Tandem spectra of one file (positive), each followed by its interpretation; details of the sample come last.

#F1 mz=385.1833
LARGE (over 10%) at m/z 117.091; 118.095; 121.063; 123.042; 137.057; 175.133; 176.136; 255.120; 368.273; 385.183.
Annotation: By mass alone: 117.091 C6H13O2+. It comes off at 6.3 min.

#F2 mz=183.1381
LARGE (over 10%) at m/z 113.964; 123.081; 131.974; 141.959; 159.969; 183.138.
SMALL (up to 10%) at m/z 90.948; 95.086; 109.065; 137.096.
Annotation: Best ion formula, uncertain: C11H19O2+. Possibly formed in the source. Much of the strong signal is not assigned to this ion. It comes off at 6.5 min.

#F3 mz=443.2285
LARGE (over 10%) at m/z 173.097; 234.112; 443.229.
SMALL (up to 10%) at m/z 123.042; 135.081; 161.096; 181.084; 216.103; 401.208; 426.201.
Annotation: Assigned ions: 234.112 C13H16NO3+, 173.097 C12H13O+. Likely formula C23H30N4O5 ([M+H]+, ion C23H31N4O5+). It comes off at 6.5 min.

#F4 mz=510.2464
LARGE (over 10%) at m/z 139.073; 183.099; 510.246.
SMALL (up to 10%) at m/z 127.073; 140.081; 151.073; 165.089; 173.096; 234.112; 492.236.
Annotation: Best ion formula, uncertain: C25H32N7O5+. It comes off at 6.5 min.
Structure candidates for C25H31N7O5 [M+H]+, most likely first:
- CC(C)(c1ccc(OCC(O)CNc2nc(N)nc(N)n2)cc1)c1ccc(OCC2CNC(=O)O2)cc1 (in silico): 19%
- none of these: 81%

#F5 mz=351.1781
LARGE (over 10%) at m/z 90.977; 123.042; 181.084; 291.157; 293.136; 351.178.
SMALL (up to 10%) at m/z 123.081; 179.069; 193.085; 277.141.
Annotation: Fragment formulas: 293.136 C14H22NaO5+, 193.085 C9H14NaO3+, 181.084 C8H14NaO3+, 179.069 C8H12NaO3+, 123.081 C8H11O+, 123.042 C5H8NaO2+. Best ion formula, uncertain: C17H28NaO6+. It comes off at 6.5 min.

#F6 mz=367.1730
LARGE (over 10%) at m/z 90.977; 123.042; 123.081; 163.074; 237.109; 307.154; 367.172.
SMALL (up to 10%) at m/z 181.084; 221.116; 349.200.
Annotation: Peaks explained: 307.154 C15H24NaO5+, 163.074 C8H12NaO2+, 123.081 C8H11O+, 123.042 C5H8NaO2+. Best ion formula, uncertain: C17H28NaO7+. It comes off at 6.5 min.

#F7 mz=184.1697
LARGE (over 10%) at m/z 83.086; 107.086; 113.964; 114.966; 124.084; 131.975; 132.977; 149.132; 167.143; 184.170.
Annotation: Likely formula C11H21NO ([M+H]+, ion C11H22NO+). It comes off at 6.5 min.

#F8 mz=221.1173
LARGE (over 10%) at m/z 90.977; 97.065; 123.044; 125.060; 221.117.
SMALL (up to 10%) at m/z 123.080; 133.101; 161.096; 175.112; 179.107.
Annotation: Likely formula C13H16O3 ([M+H]+, ion C13H17O3+). It comes off at 6.6 min.
Structure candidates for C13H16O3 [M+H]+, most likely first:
- 2-(2,5-dimethylfuran-3-carbonyl)cyclohexan-1-one, Cc1cc(C(=O)C2CCCCC2=O)c(C)o1: 17%
- none of these: 83%

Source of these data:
Mass spectrometer: Q Exactive
Study design: Environmental metabolomics of seawater dissolved organic matter and sea spray aerosol collected during a spring dinoflagellate red tide at a coastal pier. Samples were taken on successive days to follow changes over the bloom.
Run type: blank
Method: positive mode
Project: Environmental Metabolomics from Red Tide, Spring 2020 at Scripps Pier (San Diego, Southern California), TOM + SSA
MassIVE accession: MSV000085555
